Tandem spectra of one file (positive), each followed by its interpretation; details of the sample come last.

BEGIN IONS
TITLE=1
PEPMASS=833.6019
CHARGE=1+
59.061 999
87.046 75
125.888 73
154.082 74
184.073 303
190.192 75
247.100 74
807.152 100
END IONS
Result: Tentative composition C44H86N2O10P+. This ion alone may not settle the call.
Assigned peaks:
- 59.061: C2H7N2+
- 184.073: C5H15NO4P+

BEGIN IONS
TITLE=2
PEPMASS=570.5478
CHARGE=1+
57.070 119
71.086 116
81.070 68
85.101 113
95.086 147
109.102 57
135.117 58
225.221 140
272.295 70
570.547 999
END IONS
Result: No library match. Ranked ion formulas (unconfirmed): C35H72NO4+, score 0.62. Under C35H72NO4+: main product ions: 272.295 C17H38NO+, 225.221 C15H29O+, 135.117 C10H15+, 109.102 C8H13+, 95.086 C7H11+, 85.101 C6H13+, 81.070 C6H9+, 71.086 C5H11+, 57.070 C4H9+.

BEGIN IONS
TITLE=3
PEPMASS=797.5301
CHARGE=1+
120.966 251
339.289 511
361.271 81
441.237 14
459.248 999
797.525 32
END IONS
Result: Tentative composition C42H79NaO10P+.
Assigned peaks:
- 339.289: C21H39O3+
- 361.271: C21H38NaO3+
- 459.248: C21H41NaO7P+
- 797.525: precursor

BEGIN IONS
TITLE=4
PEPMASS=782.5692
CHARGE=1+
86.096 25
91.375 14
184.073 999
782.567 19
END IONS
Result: Likely the lipid PC 36:4 (C44H80NO8P, [M+H]+).
Assigned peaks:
- 184.073: C5H15NO4P+
- 782.567: precursor

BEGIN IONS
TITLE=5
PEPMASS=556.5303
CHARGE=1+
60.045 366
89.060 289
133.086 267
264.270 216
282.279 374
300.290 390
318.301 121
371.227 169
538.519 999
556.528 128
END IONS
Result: Likely the lipid Cer 34:0;O3 (C34H69NO4, [M+H]+).
Assigned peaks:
- 60.045: C2H6NO+
- 264.270: C18H34N+
- 282.279: C18H36NO+
- 300.290: C18H38NO2+
- 318.301: C18H40NO3+
- 538.519: C34H68NO3+ (loss of H2O)
- 556.528: precursor

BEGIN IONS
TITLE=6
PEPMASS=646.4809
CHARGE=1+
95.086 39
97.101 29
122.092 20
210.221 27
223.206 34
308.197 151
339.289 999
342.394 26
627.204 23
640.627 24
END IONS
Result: Tentative composition C35H69NO7P+.
Assigned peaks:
- 308.197: C18H28O4+•
- 339.289: C21H39O3+

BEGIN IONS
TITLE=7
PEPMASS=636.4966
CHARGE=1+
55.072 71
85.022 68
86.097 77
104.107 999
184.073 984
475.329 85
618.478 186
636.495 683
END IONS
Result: Tentatively the lipid LPC 26:0 (C34H70NO7P, [M+H]+).
Assigned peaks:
- 86.097: C5H12N+
- 104.107: C5H14NO+
- 184.073: C5H15NO4P+
- 636.495: precursor

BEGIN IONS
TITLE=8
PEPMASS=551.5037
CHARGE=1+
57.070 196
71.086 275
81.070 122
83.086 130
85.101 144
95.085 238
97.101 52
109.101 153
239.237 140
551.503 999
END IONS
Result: Tentative composition C35H67O4+.
Assigned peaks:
- 57.070: C4H9+
- 71.086: C5H11+
- 81.070: C6H9+
- 83.086: C6H11+
- 85.101: C6H13+
- 95.085: C7H11+
- 97.101: C7H13+
- 109.101: C8H13+
- 239.237: C16H31O+
- 551.503: precursor

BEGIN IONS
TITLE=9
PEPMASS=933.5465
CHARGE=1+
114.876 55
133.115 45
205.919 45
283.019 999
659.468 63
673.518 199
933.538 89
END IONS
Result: Likely the lipid PI 40:6 (C49H83O13P, [M+Na]+).
Assigned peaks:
- 283.019: C6H13NaO9P+
- 933.538: precursor

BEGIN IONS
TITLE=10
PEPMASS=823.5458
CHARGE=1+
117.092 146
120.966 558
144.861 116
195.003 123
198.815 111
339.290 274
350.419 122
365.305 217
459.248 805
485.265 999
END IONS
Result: Tentative composition C44H81NaO10P+.
Assigned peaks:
- 117.092: C6H13O2+
- 195.003: C3H9NaO6P+
- 339.290: C21H39O3+
- 365.305: C23H41O3+
- 459.248: C21H41NaO7P+

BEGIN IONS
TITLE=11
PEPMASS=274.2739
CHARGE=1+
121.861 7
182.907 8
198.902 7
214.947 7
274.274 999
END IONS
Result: Tentative composition C16H36NO2+.

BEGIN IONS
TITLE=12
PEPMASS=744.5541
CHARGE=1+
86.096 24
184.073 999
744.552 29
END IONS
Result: C41H79NO8P+; most likely C41H78NO8P as [M+H]+. No structure assigned. Likely class: Glycerophospholipids.
Assigned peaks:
- 184.073: C5H15NO4P+
- 744.552: precursor

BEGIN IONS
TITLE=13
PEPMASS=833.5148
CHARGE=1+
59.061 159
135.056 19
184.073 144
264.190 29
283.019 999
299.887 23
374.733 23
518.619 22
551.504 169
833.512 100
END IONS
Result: Likely the lipid PI 32:0 (C41H79O13P, [M+Na]+).
Assigned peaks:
- 184.073: C9H12O4+•
- 283.019: C6H13NaO9P+
- 833.512: precursor

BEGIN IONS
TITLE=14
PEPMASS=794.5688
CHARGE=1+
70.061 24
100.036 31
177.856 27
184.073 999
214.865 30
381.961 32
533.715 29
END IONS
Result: Tentative composition C45H81NO8P+. Likely class: Glycerophospholipids.
Assigned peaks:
- 184.073: C5H15NO4P+

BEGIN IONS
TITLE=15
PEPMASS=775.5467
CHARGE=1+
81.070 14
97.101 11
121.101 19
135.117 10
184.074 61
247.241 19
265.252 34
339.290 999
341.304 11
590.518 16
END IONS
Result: C42H80O10P+; most likely C42H79O10P as [M+H]+. No structure assigned. Likely class: Glycerophospholipids.
Assigned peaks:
- 339.290: C21H39O3+

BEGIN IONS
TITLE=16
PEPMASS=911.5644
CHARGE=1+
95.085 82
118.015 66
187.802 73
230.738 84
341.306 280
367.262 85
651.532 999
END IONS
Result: Likely the lipid PI 40:6 (C49H83O13P, [M+H]+).
Assigned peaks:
- 95.085: C7H11+
- 341.306: C21H41O3+
- 651.532: C36H76O7P+

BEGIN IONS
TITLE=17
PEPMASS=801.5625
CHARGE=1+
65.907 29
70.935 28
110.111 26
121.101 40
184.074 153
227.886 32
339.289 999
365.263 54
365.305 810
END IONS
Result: Tentative composition C44H82O10P+.
Assigned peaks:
- 184.074: C9H12O4+•
- 339.289: C21H39O3+
- 365.305: C23H41O3+

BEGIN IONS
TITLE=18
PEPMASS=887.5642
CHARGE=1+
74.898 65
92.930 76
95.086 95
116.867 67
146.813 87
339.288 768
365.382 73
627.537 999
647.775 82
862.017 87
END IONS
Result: Tentative composition C47H84O13P+. This ion alone may not settle the call.
Assigned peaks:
- 95.086: C7H11+
- 627.537: C41H71O4+

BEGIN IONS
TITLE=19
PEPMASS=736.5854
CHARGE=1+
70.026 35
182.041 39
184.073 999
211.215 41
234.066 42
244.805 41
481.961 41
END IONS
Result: Tentative composition C40H83NO8P+. Likely class: Glycerophospholipids.
Assigned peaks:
- 184.073: C5H15NO4P+

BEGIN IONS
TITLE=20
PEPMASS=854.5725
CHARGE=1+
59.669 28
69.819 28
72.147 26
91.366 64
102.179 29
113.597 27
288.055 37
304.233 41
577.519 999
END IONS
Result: Likely the lipid PI 34:1 (C43H81O13P, [M+NH4]+). This scan alone may not settle the call.
Assigned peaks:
- 577.519: C37H69O4+

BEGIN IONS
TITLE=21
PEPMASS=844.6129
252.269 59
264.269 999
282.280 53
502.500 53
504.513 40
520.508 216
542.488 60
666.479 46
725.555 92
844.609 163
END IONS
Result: Likely the lipid Hex2Cer 34:1;O2 (C46H87NO13, [M+H-H2O]+).
Assigned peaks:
- 252.269: C17H34N+
- 264.269: C18H34N+
- 282.280: C18H36NO+
- 502.500: C34H64NO+
- 520.508: C34H66NO2+
- 666.479: C34H68NO11+ (loss of C12H18O)
- 725.555: C42H77O9+ (loss of C4H9NO3)
- 844.609: precursor

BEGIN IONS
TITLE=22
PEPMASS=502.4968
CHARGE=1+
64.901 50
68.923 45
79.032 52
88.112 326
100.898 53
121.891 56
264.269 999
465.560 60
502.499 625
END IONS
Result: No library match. Ranked ion formulas (unconfirmed): C34H64NO+, score 0.21. By mass alone: 88.112 C5H14N+.

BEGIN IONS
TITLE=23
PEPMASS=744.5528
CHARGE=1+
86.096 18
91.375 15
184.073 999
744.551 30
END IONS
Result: C41H79NO8P+; most likely C41H78NO8P as [M+H]+. No structure assigned. Likely class: Glycerophospholipids.
Assigned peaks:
- 184.073: C5H15NO4P+
- 744.551: precursor

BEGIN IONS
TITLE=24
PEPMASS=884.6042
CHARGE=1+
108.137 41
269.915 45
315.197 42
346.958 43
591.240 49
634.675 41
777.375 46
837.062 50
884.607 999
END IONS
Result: Tentative composition C46H87NNaO13+. This ion alone may not settle the call.

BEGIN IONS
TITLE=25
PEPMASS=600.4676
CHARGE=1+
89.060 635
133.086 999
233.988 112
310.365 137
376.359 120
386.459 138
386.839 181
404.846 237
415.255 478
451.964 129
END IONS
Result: [M+NH4]+ of C30H62O10; probably Polidocanol, CCCCCCCCCCCCOCCOCCOCCOCCOCCOCCOCCOCCOCCO or a near isomer.
Chance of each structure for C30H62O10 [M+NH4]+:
- Polidocanol, CCCCCCCCCCCCOCCOCCOCCOCCOCCOCCOCCOCCOCCO, p=0.84
- none of these, p=0.16
Assigned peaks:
- 89.060: C4H9O2+
- 133.086: C6H13O3+
- 415.255: C18H39O10+ (loss of C12H27N)

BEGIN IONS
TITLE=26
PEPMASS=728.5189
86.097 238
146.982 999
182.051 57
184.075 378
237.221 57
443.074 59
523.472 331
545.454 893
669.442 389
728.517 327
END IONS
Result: C38H76NNaO8P+; most likely C38H76NO8P as [M+Na]+. No structure assigned. Likely class: Glycerophospholipids.
Assigned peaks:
- 86.097: C5H12N+
- 146.982: C2H5NaO4P+
- 237.221: C16H29O+
- 545.454: C33H62NaO4+ (loss of C5H14NO4P)
- 728.517: precursor

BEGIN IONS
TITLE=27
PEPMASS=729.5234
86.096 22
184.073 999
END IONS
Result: Tentative composition C38H76NNaO8P+. Likely class: Glycerophospholipids. The selected precursor is its M+1 isotope peak.

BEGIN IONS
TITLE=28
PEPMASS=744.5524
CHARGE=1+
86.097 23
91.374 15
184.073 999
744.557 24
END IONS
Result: C41H79NO8P+; most likely C41H78NO8P as [M+H]+. No structure assigned.
Assigned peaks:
- 184.073: C5H15NO4P+
- 744.557: precursor

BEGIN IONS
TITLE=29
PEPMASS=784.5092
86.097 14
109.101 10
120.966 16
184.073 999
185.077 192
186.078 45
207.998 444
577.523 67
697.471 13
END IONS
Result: Tentative composition C40H76NNaO10P+. Likely class: Glycerophospholipids.
Assigned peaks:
- 207.998: C3H8NNaO6P+

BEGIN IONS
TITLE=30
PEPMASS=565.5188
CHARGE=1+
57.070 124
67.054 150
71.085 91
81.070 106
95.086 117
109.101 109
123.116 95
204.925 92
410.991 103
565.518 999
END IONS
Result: Tentative composition C36H69O4+.
Assigned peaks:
- 57.070: C4H9+
- 67.054: C5H7+
- 71.085: C5H11+
- 81.070: C6H9+
- 95.086: C7H11+
- 109.101: C8H13+
- 123.116: C9H15+
- 565.518: precursor

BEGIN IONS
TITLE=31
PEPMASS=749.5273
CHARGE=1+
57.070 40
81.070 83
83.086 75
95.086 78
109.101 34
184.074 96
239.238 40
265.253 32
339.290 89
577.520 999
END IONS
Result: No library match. Ranked ion formulas (unconfirmed): C47H74O5P+, score 0.11. By mass alone: 95.086 C7H11+, 83.086 C6H11+, 81.070 C6H9+.

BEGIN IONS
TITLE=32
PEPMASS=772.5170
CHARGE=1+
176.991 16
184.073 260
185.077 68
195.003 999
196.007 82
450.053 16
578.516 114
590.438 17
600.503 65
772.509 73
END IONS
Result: Tentative composition C40H77NaO10P+.

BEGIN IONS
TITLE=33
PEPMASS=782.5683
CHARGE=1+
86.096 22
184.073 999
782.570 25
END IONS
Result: Likely the lipid PC 36:4 (C44H80NO8P, [M+H]+).
Assigned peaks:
- 184.073: C5H15NO4P+
- 782.570: precursor

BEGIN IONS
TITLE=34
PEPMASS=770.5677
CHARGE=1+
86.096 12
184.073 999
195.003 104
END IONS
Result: Tentative composition C43H81NO8P+.
Assigned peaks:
- 184.073: C5H15NO4P+

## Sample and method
Organism or sample type: Homo sapiens
MS platform: Thermo Q Exactive Orbitrap
Strain: LNCaP AI
Method: positive polarity, reversed-phase C18
Extract: butanol-methanol (1:1)
Material: LNCaP AI cells
Sample: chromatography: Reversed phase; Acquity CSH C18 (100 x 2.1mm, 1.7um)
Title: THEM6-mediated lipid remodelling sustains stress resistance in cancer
